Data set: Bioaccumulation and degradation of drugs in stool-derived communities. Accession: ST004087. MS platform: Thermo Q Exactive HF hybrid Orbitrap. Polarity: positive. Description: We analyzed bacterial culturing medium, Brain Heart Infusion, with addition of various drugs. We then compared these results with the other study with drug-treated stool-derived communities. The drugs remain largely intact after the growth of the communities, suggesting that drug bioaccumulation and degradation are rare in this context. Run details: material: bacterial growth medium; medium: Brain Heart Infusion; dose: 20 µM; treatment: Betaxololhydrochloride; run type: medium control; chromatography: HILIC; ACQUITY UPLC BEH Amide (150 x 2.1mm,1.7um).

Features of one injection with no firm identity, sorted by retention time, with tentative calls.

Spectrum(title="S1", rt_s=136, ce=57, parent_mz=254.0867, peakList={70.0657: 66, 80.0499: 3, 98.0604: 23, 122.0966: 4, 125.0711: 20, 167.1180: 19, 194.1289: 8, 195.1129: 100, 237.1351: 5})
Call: By mass alone: 125.0711 C6H9N2O+, 98.0604 C5H8NO+, 70.0657 C4H8N+. No confident formula. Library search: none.

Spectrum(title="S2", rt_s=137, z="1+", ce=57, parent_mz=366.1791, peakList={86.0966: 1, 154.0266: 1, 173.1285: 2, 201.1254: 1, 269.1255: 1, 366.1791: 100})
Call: Tentatively Leu-Val-Pro, CC(C)CC(N)C(=O)NC(C(=O)N1CCCC1C(=O)O)C(C)C or a related isomer (C16H29N3O4, [M+K]+). This ion alone may not settle the call. (p = 0.51)

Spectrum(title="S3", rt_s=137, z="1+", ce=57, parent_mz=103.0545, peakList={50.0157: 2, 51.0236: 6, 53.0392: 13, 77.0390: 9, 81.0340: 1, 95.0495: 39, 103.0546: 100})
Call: Ion formula C8H7+; adduct and structure open.

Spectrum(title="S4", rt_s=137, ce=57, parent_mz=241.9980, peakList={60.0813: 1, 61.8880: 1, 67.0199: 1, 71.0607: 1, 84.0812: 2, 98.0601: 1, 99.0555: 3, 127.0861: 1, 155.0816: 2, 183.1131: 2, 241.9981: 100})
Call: No confident formula. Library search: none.

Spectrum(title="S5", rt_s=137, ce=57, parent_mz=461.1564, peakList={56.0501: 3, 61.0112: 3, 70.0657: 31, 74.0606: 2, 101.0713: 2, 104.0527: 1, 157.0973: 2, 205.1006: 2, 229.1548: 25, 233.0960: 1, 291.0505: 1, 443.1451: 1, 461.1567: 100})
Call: By mass alone: 157.0973 C7H13N2O2+, 101.0713 C4H9N2O+, 74.0606 C3H8NO+, 70.0657 C4H8N+, 56.0501 C3H6N+. Ranked ion formulas (unconfirmed): C23H29N2O4S2+, score 0.56; C15H25N8O7S+, score 0.11. The first would be C23H28N2O4S2 as [M+H]+. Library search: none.

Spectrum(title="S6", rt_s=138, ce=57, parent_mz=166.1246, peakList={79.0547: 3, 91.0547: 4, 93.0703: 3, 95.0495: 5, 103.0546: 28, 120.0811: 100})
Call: By mass alone: 120.0811 C8H10N+. No confident formula. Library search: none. The spectrum may be mixed.

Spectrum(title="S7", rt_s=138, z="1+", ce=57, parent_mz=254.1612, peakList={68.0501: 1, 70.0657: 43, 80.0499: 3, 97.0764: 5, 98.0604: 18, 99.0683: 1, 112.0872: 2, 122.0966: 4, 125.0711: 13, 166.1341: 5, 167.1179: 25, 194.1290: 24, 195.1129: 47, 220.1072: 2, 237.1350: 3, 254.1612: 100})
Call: Tentatively Verpacamide A, NC(N)=NCCCC1NC(=O)C2CCCN2C1=O or a related isomer (C11H19N5O2, [M+H]+). Class: Carboxylic acids and derivatives. (p = 0.68).
Chance of each structure for C11H19N5O2 [M+H]+: Verpacamide A, NC(N)=NCCCC1NC(=O)C2CCCN2C1=O 68%; other 32%

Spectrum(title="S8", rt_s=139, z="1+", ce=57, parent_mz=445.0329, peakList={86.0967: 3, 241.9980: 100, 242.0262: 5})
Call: Ranked ion formulas (unconfirmed): C19H18BrN4O2S+, score 0.15. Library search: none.

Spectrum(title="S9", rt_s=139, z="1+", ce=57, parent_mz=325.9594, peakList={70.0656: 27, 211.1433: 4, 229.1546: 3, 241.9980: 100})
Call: By mass alone: 70.0656 C4H8N+. Ranked ion formulas (unconfirmed): C6H11KNO8P2+, score 0.47. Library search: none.

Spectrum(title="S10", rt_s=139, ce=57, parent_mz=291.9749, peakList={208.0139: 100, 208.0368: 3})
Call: Ranked ion formulas (unconfirmed): C6H9NNaO7P2+, score 0.12. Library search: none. The spectrum may be mixed.

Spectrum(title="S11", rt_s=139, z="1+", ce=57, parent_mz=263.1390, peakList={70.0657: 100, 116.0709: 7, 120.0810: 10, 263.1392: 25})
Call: Tentatively Prolylyphenylalanine, O=C(O)C(Cc1ccccc1)NC(=O)C1CCCN1 or a related isomer (C14H18N2O3, [M+H]+). Class: Carboxylic acids and derivatives. (p = 0.58).
Chance of each structure for C14H18N2O3 [M+H]+: Prolylyphenylalanine, O=C(O)C(Cc1ccccc1)NC(=O)C1CCCN1 58%; other 42%

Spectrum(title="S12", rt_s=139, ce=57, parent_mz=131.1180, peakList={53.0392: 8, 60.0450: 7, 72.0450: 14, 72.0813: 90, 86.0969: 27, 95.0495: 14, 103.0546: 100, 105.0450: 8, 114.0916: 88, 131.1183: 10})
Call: Mass differences fit NH3 to 114.0916, CH3NO to 86.0969, C3H9N to 72.0450. Likely N-acetylputrescine, CC(=O)NCCCCN (C6H14N2O, [M+H]+). Class: Carboximidic acids and derivatives. (p = 0.80).
Chance of each structure for C6H14N2O [M+H]+: N-acetylputrescine, CC(=O)NCCCCN 80%; other 20%

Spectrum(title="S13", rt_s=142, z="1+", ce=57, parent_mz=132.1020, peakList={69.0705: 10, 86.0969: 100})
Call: Mass differences fit CH2O2 to 86.0969. Tentatively Isoleucine, CCC(C)C(N)C(=O)O or a related isomer (C6H13NO2, [M+H]+). Class: Carboxylic acids and derivatives. (p = 0.53).
Chance of each structure for C6H13NO2 [M+H]+: Isoleucine, CCC(C)C(N)C(=O)O 53%; Leucine, CC(C)CC(N)C(=O)O 9%; Norleucine, CCCCC(N)C(=O)O 3%; other 35%

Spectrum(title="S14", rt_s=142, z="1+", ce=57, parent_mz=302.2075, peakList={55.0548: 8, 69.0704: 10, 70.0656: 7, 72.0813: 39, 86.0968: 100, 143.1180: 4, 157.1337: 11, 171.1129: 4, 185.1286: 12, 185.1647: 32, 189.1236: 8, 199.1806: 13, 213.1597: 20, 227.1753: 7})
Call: Tentatively Ile-Val-Ala, CCC(C)C(N)C(=O)NC(C(=O)NC(C)C(=O)O)C(C)C or a related isomer (C14H27N3O4, [M+H]+). (p = 0.51).
Chance of each structure for C14H27N3O4 [M+H]+: Ile-Val-Ala, CCC(C)C(N)C(=O)NC(C(=O)NC(C)C(=O)O)C(C)C 24%; Val-Ile-Ala, CCC(C)C(NC(=O)C(N)C(C)C)C(=O)NC(C)C(=O)O 4%; Leu-Val-Ala, CC(C)CC(N)C(=O)NC(C(=O)NC(C)C(=O)O)C(C)C 3%; other 69%

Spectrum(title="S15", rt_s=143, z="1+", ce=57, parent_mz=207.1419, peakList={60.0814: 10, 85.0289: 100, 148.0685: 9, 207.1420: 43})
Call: Ranked ion formulas (unconfirmed): C10H23O2S+, score 0.27. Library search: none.

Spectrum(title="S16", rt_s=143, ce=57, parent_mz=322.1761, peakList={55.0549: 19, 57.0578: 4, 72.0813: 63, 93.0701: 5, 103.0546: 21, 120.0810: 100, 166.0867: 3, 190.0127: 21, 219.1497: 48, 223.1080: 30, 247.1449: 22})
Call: [M+H]+ of C16H23N3O4; probably Val-Phe-Gly, CC(C)C(N)C(=O)NC(Cc1ccccc1)C(=O)NCC(=O)O or a near isomer. Class: Polypeptides. (p = 0.72) The spectrum may be mixed.
Chance of each structure for C16H23N3O4 [M+H]+: Val-Phe-Gly, CC(C)C(N)C(=O)NC(Cc1ccccc1)C(=O)NCC(=O)O 72%; other 28%

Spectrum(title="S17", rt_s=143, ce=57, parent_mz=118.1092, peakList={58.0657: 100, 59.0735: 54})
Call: Reads as multiply charged ion. This ion alone may not settle the call. (p = 0.90) The spectrum may be mixed.

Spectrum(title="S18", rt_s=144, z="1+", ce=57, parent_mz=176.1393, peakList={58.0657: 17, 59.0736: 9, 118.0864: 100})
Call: Best ion formula, uncertain: C7H18N3O2+. (p = 0.84)

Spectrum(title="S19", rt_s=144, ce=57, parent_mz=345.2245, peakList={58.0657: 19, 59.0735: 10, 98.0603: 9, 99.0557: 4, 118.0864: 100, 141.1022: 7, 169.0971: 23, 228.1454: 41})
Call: By mass alone: 141.1022 C7H13N2O+, 118.0864 C5H12NO2+, 98.0603 C5H8NO+, 58.0657 C3H8N+. No confident formula. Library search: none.

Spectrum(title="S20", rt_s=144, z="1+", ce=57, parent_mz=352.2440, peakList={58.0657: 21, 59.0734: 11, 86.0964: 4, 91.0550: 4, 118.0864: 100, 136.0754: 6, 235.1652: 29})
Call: By mass alone: 118.0864 C5H12NO2+, 58.0657 C3H8N+. No confident formula. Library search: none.

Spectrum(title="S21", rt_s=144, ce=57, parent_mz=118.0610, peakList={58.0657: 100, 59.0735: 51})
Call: Likely formula C3H7N3O2 ([M+H]+, ion C3H8N3O2+). The spectrum may be mixed.

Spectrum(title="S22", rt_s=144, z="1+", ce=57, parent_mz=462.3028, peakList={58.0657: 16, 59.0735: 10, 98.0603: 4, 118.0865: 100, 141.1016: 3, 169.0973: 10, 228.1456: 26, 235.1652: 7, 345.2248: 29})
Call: By mass alone: 169.0973 C8H13N2O2+, 118.0865 C5H12NO2+, 58.0657 C3H8N+. No confident formula. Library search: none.
